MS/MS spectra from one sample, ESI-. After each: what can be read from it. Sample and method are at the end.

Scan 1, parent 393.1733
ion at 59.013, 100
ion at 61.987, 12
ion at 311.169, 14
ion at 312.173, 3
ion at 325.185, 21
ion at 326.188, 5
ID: Ranked ion formulas (unconfirmed): C21H29O5S- (78% of fragment height); C21H26FO6- (78% of fragment height). If C21H29O5S-: main product ions: 311.169 C17H27O3S-, 59.013 C2H3O2-. Retention time: 13.1 min. Energy setting: 24.

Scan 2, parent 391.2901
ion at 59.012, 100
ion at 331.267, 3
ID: Ranked ion formulas (unconfirmed): C21H43O4S- (72% of fragment height). Retention time: 13.0 min. Energy setting: 24.

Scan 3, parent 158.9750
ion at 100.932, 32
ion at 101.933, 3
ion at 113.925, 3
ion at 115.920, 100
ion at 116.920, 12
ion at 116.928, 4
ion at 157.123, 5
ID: Likely inorganic or metal-containing ion. Estimated probability 0.80. Retention time: 13.1 min. Energy setting: 24.

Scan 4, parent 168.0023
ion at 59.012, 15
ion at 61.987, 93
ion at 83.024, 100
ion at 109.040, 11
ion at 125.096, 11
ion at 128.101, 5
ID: No annotation. Retention time: 13.2 min. Energy setting: 24.

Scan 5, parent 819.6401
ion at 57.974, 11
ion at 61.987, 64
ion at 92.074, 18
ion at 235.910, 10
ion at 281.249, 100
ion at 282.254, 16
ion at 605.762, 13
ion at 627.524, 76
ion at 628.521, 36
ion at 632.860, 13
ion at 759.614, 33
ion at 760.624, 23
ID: Ion formula probably C45H89NO9P-. The selected precursor is its M+1 isotope peak. Estimated probability 0.60. Retention time: 13.0 min. Energy setting: 24.

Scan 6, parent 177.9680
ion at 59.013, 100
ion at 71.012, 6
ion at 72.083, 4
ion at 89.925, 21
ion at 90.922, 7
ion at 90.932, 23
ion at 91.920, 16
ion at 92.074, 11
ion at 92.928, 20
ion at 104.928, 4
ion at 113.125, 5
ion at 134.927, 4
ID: Likely inorganic or metal-containing ion. Estimated probability 0.80. Retention time: 13.2 min. Energy setting: 24.

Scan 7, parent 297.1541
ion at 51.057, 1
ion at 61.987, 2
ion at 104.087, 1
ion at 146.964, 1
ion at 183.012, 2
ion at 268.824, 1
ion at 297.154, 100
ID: Composition C16H25O3S-; not identified further. This scan alone may not settle the call. Retention time: 13.0 min. Energy setting: 24.

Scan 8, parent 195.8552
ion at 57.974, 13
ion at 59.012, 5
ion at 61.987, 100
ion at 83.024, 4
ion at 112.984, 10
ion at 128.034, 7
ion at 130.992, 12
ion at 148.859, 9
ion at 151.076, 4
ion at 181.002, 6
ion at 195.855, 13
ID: Likely inorganic or metal-containing ion. Estimated probability 0.80. Retention time: 13.0 min. Energy setting: 24.

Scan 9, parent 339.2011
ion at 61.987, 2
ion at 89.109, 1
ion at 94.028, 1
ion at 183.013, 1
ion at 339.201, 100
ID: Ion formula probably C19H31O3S-. This scan alone may not settle the call. Retention time: 13.2 min. Energy setting: 24.

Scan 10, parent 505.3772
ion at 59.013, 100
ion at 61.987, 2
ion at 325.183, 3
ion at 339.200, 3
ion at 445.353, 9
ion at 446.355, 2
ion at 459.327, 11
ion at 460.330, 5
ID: Ranked ion formulas (unconfirmed): C28H49N4O4- (83% of fragment height). Retention time: 13.1 min. Energy setting: 24.

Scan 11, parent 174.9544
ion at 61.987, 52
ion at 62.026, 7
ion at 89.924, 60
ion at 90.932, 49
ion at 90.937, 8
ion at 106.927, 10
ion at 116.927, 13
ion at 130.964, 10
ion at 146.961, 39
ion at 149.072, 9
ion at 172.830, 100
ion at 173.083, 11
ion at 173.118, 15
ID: Likely inorganic or metal-containing ion. Estimated probability 0.80. Retention time: 13.2 min. Energy setting: 24.

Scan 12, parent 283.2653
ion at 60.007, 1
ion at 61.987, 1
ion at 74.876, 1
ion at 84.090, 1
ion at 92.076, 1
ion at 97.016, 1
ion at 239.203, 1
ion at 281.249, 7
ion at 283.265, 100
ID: Composition C18H35O2-; not identified further. Retention time: 13.1 min. Energy setting: 24.

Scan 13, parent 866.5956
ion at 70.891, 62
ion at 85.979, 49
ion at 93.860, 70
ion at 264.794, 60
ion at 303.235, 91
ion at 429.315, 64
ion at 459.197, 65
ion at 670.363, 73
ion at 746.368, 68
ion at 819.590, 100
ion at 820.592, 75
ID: Ion formula probably C48H85NO10P-. Retention time: 13.0 min. Energy setting: 24.

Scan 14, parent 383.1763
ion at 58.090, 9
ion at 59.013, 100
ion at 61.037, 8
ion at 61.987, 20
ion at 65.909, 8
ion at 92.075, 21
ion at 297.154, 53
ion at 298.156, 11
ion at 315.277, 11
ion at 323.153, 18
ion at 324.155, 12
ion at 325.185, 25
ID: Ranked ion formulas (unconfirmed): C22H24FN2O3- (78% of fragment height). Retention time: 13.1 min. Energy setting: 24.

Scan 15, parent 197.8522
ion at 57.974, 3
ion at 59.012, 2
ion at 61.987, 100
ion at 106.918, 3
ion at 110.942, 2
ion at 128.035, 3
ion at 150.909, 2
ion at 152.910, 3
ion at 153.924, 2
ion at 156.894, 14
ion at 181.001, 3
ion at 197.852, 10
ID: Likely inorganic or metal-containing ion. Estimated probability 0.80. Retention time: 13.2 min. Energy setting: 24.

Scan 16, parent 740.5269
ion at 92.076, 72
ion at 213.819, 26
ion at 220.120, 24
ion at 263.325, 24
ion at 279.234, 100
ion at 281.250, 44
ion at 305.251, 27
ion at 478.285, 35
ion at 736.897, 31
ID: Likely formula C41H76NO8P ([M-H]-, ion C41H75NO8P-). Estimated probability 0.75. Retention time: 13.2 min. Energy setting: 24.
Assigned peaks: 220.120 C9H18NO5-; 279.234 C18H31O2-; 281.250 C18H33O2-; 305.251 C20H33O2-

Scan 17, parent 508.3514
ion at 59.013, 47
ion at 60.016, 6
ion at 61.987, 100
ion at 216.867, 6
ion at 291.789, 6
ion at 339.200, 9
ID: Ranked ion formulas (unconfirmed): C25H50NO9- (73% of fragment height). Retention time: 13.1 min. Energy setting: 24.

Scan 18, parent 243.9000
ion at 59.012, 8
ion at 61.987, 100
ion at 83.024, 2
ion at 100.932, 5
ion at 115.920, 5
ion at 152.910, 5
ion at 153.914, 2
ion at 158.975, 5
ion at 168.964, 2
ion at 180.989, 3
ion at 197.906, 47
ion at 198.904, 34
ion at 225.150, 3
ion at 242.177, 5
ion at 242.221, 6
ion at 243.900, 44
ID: Likely inorganic or metal-containing ion. Estimated probability 0.80. Retention time: 13.1 min. Energy setting: 24.

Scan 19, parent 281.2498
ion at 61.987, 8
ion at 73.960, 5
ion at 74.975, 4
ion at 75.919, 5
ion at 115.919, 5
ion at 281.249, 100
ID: Ion formula probably C18H33O2-. This scan alone may not settle the call. Retention time: 13.1 min. Energy setting: 24.

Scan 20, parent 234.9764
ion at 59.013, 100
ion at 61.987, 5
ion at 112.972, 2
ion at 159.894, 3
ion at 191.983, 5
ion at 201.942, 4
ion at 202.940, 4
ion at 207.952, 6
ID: Ranked ion formulas (unconfirmed): C6H4ClN2O6- (60% of fragment height). Retention time: 13.2 min. Energy setting: 24.

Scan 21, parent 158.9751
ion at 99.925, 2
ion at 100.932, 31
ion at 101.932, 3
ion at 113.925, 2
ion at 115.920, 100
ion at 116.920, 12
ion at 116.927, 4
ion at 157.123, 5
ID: Likely inorganic or metal-containing ion. Estimated probability 0.80. Retention time: 13.3 min. Energy setting: 24.

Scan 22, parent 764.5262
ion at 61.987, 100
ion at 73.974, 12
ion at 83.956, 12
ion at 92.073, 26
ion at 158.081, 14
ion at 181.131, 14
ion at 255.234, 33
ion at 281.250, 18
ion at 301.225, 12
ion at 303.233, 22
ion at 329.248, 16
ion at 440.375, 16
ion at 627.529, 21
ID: Composition C43H75NO8P-; not identified further. Class: Glycerophospholipids. This scan alone may not settle the call. Estimated probability 0.98. Retention time: 13.0 min. Energy setting: 24.
Assigned peaks: 92.073 C3H10NO2-; 158.081 C7H12NO3-; 255.234 C16H31O2-; 281.250 C18H33O2-; 303.233 C20H31O2-; 329.248 C22H33O2-; 440.375 C26H50NO4-

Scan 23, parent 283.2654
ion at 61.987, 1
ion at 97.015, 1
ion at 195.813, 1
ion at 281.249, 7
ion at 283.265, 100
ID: Composition C18H35O2-; not identified further. Retention time: 13.3 min. Energy setting: 24.

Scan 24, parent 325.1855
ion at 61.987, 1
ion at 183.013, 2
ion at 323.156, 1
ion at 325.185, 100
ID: Composition C18H29O3S-; not identified further. This scan alone may not settle the call. Estimated probability 0.96. Retention time: 13.1 min. Energy setting: 24.
Assigned peaks: 183.013 C8H7O3S-; 325.185 C18H29O3S- (precursor)

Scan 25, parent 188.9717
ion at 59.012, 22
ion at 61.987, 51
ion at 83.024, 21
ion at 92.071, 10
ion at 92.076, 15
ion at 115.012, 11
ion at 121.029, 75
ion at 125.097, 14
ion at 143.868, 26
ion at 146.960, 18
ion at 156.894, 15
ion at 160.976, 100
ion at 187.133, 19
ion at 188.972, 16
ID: Mass differences fit CO to 160.976. Retention time: 13.1 min. Energy setting: 24.

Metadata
Source: Homo sapiens
MS platform: Thermo Q Exactive Orbitrap
Run details: strain: mobilized peripheral blood CD34+ cells; material: cultured cells; group: mPB-CD34+; chromatography: Reversed phase; ACQUITY UPLC HSS T3 (150 x 2.1mm,1.8um)
Dataset: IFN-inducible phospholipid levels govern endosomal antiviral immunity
